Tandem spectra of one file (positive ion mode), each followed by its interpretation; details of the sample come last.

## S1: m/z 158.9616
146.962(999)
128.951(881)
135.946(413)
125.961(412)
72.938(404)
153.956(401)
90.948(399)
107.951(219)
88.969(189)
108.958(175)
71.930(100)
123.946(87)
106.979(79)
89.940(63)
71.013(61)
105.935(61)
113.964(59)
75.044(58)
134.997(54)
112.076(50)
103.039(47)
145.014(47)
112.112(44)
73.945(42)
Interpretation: Likely inorganic or metal-containing ion. Eluted at 5.5 min.

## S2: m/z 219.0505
159.029(999) "C6H7O5+ (loss of C2H4O2)"
103.039(707) "C4H7O3+"
75.044(438) "C3H7O2+"
71.013(224) "C3H3O2+"
87.044(194) "C4H7O2+"
131.034(133) "C5H7O4+ (loss of C3H4O3)"
187.024(117) "C7H7O6+ (loss of CH4O)"
219.049(83) "precursor"
89.024(80) "C3H5O3+"
Interpretation: Ion C8H11O7+, likely [M+H]+ of C8H10O7; structure open. Eluted at 5.5 min.

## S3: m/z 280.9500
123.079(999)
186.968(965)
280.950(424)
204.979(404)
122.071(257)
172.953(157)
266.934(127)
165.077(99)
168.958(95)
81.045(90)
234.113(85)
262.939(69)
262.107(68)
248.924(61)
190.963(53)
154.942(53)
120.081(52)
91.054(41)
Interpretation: Likely inorganic or metal-containing ion. This scan alone may not settle the call. Eluted at 5.5 min.

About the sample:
Study organism: Solanum lycopersicum
MS platform: Q Exactive
Study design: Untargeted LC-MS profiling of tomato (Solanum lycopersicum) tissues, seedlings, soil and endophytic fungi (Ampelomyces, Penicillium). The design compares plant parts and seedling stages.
This injection: extract: methanol-water (1:1); method: Scherzo column, positive ESI, Q Exactive; material: soil
Dataset: Tomato Endophyte Positive Mode
Repository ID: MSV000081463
